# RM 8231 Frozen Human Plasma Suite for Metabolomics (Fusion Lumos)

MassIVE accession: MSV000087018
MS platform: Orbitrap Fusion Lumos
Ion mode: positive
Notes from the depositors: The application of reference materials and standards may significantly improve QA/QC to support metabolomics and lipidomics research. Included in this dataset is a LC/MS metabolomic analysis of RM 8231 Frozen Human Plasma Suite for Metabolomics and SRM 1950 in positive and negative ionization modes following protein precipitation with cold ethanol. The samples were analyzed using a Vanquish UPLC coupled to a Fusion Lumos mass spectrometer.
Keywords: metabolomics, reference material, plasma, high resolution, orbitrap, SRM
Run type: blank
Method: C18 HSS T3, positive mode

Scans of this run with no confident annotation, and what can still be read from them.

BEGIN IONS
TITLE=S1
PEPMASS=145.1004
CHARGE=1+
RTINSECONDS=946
84.9595 999
145.1010 957 C11H13+ precursor
105.0697 805 C8H9+ loss of C3H4
56.9647 512
130.0775 464 C10H10+•
117.0696 352 C9H9+ loss of C2H4
91.0540 273 C7H7+ loss of C4H6
115.0540 229 C9H7+ loss of C2H6
99.0438 172
129.0697 159 C10H9+ loss of CH4
71.0490 121
102.9699 113
128.0618 88
143.0854 86
55.0177 81
88.0753 80
81.0333 65
53.0386 64 C4H5+ loss of C7H8
57.0333 62
103.0539 54 C8H7+ loss of C3H6
99.0996 53
83.0125 49
70.0650 48
88.0388 48
70.0730 44
85.0281 43
56.0494 40
79.0538 35
END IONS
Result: The ion is C11H13+. Confidence 0.96.

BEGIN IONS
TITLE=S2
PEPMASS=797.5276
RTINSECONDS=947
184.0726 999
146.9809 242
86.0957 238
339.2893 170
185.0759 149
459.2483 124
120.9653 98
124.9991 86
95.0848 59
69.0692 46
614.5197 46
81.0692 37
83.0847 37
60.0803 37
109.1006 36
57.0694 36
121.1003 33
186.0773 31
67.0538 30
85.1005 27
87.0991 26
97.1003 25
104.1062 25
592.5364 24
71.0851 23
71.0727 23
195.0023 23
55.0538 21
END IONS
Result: Small ions: 95.0848 C7H11+, 86.0957 C5H12N+. No formula scored well. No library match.

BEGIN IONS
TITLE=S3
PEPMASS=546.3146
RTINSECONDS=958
461.2627 999 C23H42O7P+ loss of C2H8NNaO
341.3044 393 C24H39N+•
120.9654 187
81.0694 90 C6H9+
206.0173 86 C4H10NNaO5P+
195.0015 83 C3H9NaO6P+
264.2680 73
57.0694 65 C4H9+
381.2996 65
95.0849 60 C7H11+
83.0850 59 C6H11+
71.0852 55 C5H11+
224.0144 54
443.2490 49 C21H41NaO6P+
184.0717 48
97.1192 46
164.0908 46 C6H14NO4+
67.0543 45 C5H7+
477.9312 43
114.1462 42
109.1005 41 C8H13+
174.2110 39
END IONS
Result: Tentatively CCCCCCCCCCCCCCCCCC(=O)OCC(O)COP(=O)(O)OCCNC(C)=O or a related isomer (C25H50NO8P, [M+Na]+). Confidence 0.55.
Possible structures for C25H50NO8P [M+Na]+ (probability): CCCCCCCCCCCCCCCCCC(=O)OCC(O)COP(=O)(O)OCCNC(C)=O: 0.55; CCCCCCCCCCCCCCCCCC(=O)OC(CO)COP(=O)(O)OCCNC(C)=O: 0.03; not listed: 0.42

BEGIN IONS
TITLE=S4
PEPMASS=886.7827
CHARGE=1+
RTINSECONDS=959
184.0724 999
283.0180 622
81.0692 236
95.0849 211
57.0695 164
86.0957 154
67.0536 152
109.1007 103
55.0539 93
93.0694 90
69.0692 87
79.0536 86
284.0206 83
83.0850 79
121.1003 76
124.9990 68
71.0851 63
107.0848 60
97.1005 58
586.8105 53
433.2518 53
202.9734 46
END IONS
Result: Small ions: 121.1003 C9H13+, 109.1007 C8H13+, 107.0848 C8H11+, 97.1005 C7H13+, 95.0849 C7H11+, 93.0694 C7H9+, 86.0957 C5H12N+, 83.0850 C6H11+, 81.0692 C6H9+, 79.0536 C6H7+, 71.0851 C5H11+, 69.0692 C5H9+, 67.0536 C5H7+, 57.0695 C4H9+, 55.0539 C4H7+. No formula scored well. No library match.

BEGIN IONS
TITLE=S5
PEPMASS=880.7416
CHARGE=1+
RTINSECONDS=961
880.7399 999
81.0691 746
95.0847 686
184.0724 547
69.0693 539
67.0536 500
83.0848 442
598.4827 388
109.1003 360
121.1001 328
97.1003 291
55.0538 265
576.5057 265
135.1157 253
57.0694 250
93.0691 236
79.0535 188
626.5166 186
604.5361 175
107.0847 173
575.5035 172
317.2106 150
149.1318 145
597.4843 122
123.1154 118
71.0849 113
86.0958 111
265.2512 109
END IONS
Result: Small ions: 149.1318 C11H17+, 135.1157 C10H15+, 123.1154 C9H15+, 121.1001 C9H13+, 109.1003 C8H13+, 107.0847 C8H11+, 97.1003 C7H13+, 95.0847 C7H11+, 93.0691 C7H9+, 86.0958 C5H12N+, 83.0848 C6H11+, 81.0691 C6H9+, 79.0535 C6H7+, 71.0849 C5H11+, 69.0693 C5H9+, 67.0536 C5H7+, 57.0694 C4H9+, 55.0538 C4H7+. No formula scored well. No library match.

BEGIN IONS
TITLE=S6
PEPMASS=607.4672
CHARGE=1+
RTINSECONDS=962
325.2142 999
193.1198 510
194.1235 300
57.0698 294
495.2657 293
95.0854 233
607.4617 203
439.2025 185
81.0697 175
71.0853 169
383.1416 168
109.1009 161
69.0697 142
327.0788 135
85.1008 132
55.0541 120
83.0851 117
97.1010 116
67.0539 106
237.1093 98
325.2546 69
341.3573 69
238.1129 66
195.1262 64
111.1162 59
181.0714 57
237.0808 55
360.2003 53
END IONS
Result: Tentative composition C33H68O7P+.

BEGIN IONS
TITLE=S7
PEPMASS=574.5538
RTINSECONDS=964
262.2518 999 C18H32N+
95.0847 549 C7H11+
81.0691 503 C6H9+
67.0536 398 C5H7+
69.0692 324 C5H9+
83.0848 309 C6H11+
109.1003 293 C8H13+
57.0694 271 C4H9+
121.1003 204 C9H13+
71.0849 203 C5H11+
93.0691 191 C7H9+
55.0537 183 C4H7+
97.1003 181 C7H13+
135.1159 155 C10H15+
123.1159 146 C9H15+
280.2621 138 C18H34NO+
85.1003 119 C6H13+
107.0846 117 C8H11+
79.0535 113 C6H7+
264.2673 108 C18H34N+
250.2522 103
111.1160 74 C8H15+
149.1316 67 C11H17+
236.2362 62 C16H30N+
137.1316 62 C10H17+
82.0644 53 C5H8N+
263.2358 50 C18H31O+
133.1002 38
END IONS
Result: The ion is C38H72NO2+. Class: Fatty Acyls. A better scan would help confirm this. Confidence 0.92.

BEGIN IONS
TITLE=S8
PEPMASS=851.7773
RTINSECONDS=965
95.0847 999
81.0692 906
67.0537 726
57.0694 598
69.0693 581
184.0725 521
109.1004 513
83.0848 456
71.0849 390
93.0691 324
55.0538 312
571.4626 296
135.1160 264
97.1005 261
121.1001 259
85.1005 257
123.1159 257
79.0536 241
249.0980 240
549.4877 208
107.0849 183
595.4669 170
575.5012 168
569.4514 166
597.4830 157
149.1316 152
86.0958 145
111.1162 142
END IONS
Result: Small ions: 149.1316 C11H17+, 135.1160 C10H15+, 123.1159 C9H15+, 121.1001 C9H13+, 111.1162 C8H15+, 109.1004 C8H13+, 107.0849 C8H11+, 97.1005 C7H13+, 95.0847 C7H11+, 93.0691 C7H9+, 86.0958 C5H12N+, 85.1005 C6H13+, 83.0848 C6H11+, 81.0692 C6H9+, 79.0536 C6H7+, 71.0849 C5H11+, 69.0693 C5H9+, 67.0537 C5H7+, 57.0694 C4H9+, 55.0538 C4H7+. No formula scored well. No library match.

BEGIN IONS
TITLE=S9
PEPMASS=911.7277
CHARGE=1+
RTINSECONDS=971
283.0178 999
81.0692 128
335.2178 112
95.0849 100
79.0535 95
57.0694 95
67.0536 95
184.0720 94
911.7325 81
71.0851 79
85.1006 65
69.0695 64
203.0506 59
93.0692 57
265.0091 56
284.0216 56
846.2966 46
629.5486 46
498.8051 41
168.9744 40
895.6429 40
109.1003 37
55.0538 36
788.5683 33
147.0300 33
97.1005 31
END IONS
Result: Small ions: 95.0849 C7H11+, 93.0692 C7H9+, 85.1006 C6H13+, 81.0692 C6H9+, 79.0535 C6H7+, 71.0851 C5H11+, 69.0695 C5H9+, 67.0536 C5H7+, 57.0694 C4H9+. No formula scored well. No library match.

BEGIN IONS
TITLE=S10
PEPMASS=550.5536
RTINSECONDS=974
57.0692 999 C4H9+
95.0842 876 C7H11+
71.0846 715 C5H11+
81.0688 667 C6H9+
69.0690 643 C5H9+
83.0844 575 C6H11+
67.0533 476 C5H7+
109.0998 443 C8H13+
266.2812 426 C18H36N+
97.0999 398 C7H13+
85.1000 389 C6H13+
55.0536 356 C4H7+
284.2914 333
121.0996 245 C9H13+
123.1152 228 C9H15+
96.0876 169
135.1151 158 C10H15+
82.0721 147
58.0725 134
111.1154 133 C8H15+
93.0687 114 C7H9+
110.1031 114
84.0878 107
70.0723 106
107.0842 89 C8H11+
136.1184 87
137.1308 85 C10H17+
211.2030 83
END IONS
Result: C36H72NO2+; most likely C36H71NO2 as [M+H]+. No structure assigned. Confidence 0.74.

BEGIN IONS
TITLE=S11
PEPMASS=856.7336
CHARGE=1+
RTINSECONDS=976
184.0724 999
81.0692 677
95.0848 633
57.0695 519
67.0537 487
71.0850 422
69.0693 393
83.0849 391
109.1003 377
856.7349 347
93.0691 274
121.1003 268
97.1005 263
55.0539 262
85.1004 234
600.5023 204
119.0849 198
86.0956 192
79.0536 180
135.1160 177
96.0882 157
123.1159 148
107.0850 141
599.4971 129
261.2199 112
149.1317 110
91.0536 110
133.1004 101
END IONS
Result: Small ions: 149.1317 C11H17+, 135.1160 C10H15+, 133.1004 C10H13+, 123.1159 C9H15+, 121.1003 C9H13+, 119.0849 C9H11+, 109.1003 C8H13+, 107.0850 C8H11+, 97.1005 C7H13+, 95.0848 C7H11+, 93.0691 C7H9+, 91.0536 C7H7+, 86.0956 C5H12N+, 85.1004 C6H13+, 83.0849 C6H11+, 81.0692 C6H9+, 79.0536 C6H7+, 71.0850 C5H11+, 69.0693 C5H9+, 67.0537 C5H7+, 57.0695 C4H9+, 55.0539 C4H7+. No formula scored well. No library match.

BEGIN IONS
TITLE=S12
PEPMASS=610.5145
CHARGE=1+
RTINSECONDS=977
330.2772 999 C22H36NO+
62.0594 441 C2H8NO+
348.2881 285 C22H38NO2+
264.2673 229 C18H34N+
262.2508 228 C18H32N+
287.2349 185 C20H31O+
81.0691 170 C6H9+
203.1777 155 C15H23+
95.0847 136 C7H11+
133.1005 125 C10H13+
121.1000 124 C9H13+
67.0536 101 C5H7+
93.0691 98 C7H9+
83.0850 87 C6H11+
135.1159 84 C10H15+
98.0592 82 C5H8NO+
91.0546 79
79.0538 75 C6H7+
119.0848 73 C9H11+
171.1165 72 C13H15+
213.2345 70
122.8602 60
403.7258 59
END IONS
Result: Tentative composition C38H69NNaO3+. Another ion of the same compound would help confirm this. Confidence 0.81.

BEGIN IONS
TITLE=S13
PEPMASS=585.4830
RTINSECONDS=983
585.4837 999 C36H66NaO4+ precursor
303.2280 202 C18H32NaO2+
81.0693 129 C6H9+
57.0696 110 C4H9+
69.0695 84 C5H9+
121.1003 83 C9H13+
96.0290 67
475.0237 65
563.6564 63
479.4357 62
67.0537 61 C5H7+
133.0699 59
END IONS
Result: C36H66NaO4+; most likely C36H66O4 as [M+Na]+. No structure assigned. Confidence 0.74.

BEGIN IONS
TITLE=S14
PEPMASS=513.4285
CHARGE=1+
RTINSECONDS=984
233.1888 999 C16H25O+
57.0695 937 C4H9+
121.0639 213 C8H9O+
81.0691 68 C6H9+
147.0797 68 C10H11O+
125.1643 60
123.1148 57
53.9330 53
90.0662 51
361.3248 51
END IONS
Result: Tentative composition C34H57O3+. Confidence 0.69.
Possible structures for C34H56O3 [M+H]+ (probability): CCC(=O)OC(CCC(C)(C)C)C(C)C1CCC2(C)C3=CC(=O)C4CC(C)C(C)CC4(C)C3CCC12C: 0.12; CC1CC2C(=O)C=C3C(CCC4(C)C(C5(C)OC(C)(C)OC5CCC(C)(C)C)CCC34C)C2(C)CC1C: 0.04; not listed: 0.84

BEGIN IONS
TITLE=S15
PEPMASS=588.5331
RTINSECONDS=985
306.2780 999 C20H36NO+
308.2933 490 C20H38NO+
62.0595 451 C2H8NO+
324.2889 253
81.0692 220 C6H9+
95.0847 217 C7H11+
67.0537 181 C5H7+
266.2828 179 C18H36N+
69.0693 176 C5H9+
340.3564 164
326.3043 142
83.0849 122 C6H11+
55.0537 118 C4H7+
97.1004 104 C7H13+
109.1006 92 C8H13+
57.0695 81 C4H9+
93.0694 65 C7H9+
121.1007 65 C9H13+
135.1160 63 C10H15+
184.0719 61
107.0848 61 C8H11+
123.1165 59 C9H15+
71.0851 59 C5H11+
85.1005 54 C6H13+
252.2674 53 C17H34N+
282.2769 52 C18H36NO+
79.0535 47 C6H7+
111.1160 43 C8H15+
END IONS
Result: C38H70NO3+; most likely C38H69NO3 as [M+H]+. No structure assigned. Class: Fatty Acyls. Confidence 0.86.
Possible structures for C38H69NO3 [M+H]+ (probability): CCCCCC=CCC=CCCCCCCCC(=O)NCCOC(=O)CCCCCCCC=CCCCCCCCC (in silico): 0.19; not listed: 0.81

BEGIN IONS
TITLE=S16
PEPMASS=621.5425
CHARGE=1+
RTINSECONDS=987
339.2882 999
95.0847 862 C7H11+
69.0692 795 C5H9+
81.0691 776 C6H9+
83.0848 753 C6H11+
121.1002 578 C9H13+
97.1003 553 C7H13+
57.0694 536 C4H9+
67.0536 516 C5H7+
135.1159 481 C10H15+
55.0538 461 C4H7+
109.1003 419 C8H13+
265.2514 348 C18H33O+
93.0690 302 C7H9+
107.0847 284 C8H11+
149.1316 262 C11H17+
71.0849 259 C5H11+
111.1159 250 C8H15+
123.1159 234 C9H15+
621.5410 180 C39H73O5+ precursor
247.2412 178 C18H31+
79.0534 169 C6H7+
97.0639 163 C6H9O+
85.1004 162 C6H13+
111.0794 130 C7H11O+
57.0331 122 C3H5O+
163.1474 119 C12H19+
603.5358 116
END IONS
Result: The ion is C39H73O5+. Class: Glycerolipids. Confidence 1.00.

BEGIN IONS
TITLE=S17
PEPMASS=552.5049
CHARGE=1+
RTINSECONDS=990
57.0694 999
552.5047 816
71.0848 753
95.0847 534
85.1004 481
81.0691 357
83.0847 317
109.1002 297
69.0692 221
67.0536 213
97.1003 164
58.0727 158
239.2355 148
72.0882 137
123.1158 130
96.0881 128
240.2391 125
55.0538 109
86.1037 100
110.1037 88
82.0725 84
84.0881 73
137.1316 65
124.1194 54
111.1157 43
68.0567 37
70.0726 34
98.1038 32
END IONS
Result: Small ions: 137.1316 C10H17+, 123.1158 C9H15+, 109.1002 C8H13+, 97.1003 C7H13+, 95.0847 C7H11+, 85.1004 C6H13+, 83.0847 C6H11+, 81.0691 C6H9+, 71.0848 C5H11+, 69.0692 C5H9+, 67.0536 C5H7+, 57.0694 C4H9+, 55.0538 C4H7+. No formula scored well. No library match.

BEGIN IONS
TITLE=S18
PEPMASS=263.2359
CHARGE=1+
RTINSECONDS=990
81.0693 999 C6H9+
95.0848 880 C7H11+
67.0537 807 C5H7+
263.2359 468 C18H31O+ precursor
109.1003 464 C8H13+
69.0693 315 C5H9+
93.0692 307 C7H9+
55.0538 294 C4H7+
79.0536 264 C6H7+
107.0848 236 C8H11+
133.1004 234 C10H13+
84.9589 224
57.0694 220 C4H9+
121.1005 217 C9H13+
119.0848 215 C9H11+
105.0692 210 C8H9+
245.2254 198 C18H29+ loss of H2O
147.1159 183 C11H15+
91.0535 170 C7H7+
83.0849 166 C6H11+
123.1161 144 C9H15+
135.1160 136 C10H15+
161.1311 125 C12H17+
97.0642 105 C6H9O+
97.1005 86 C7H13+
71.0850 85 C5H11+
123.0795 81 C8H11O+
234.9605 79
END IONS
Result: The ion is C18H31O+. Class: Fatty Acyls. Confidence 1.00.

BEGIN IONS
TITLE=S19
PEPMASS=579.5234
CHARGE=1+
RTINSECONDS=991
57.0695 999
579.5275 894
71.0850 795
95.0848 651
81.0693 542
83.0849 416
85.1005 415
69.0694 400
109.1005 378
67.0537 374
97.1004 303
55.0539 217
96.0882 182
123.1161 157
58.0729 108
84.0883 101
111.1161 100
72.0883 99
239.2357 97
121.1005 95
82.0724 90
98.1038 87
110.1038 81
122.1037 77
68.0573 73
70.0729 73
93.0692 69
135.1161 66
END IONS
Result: Small ions: 135.1161 C10H15+, 123.1161 C9H15+, 121.1005 C9H13+, 111.1161 C8H15+, 109.1005 C8H13+, 97.1004 C7H13+, 95.0848 C7H11+, 93.0692 C7H9+, 85.1005 C6H13+, 83.0849 C6H11+, 81.0693 C6H9+, 71.0850 C5H11+, 69.0694 C5H9+, 67.0537 C5H7+, 57.0695 C4H9+, 55.0539 C4H7+. Formula candidates: C39H67N2O+ (score 0.26, explains 84%). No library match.
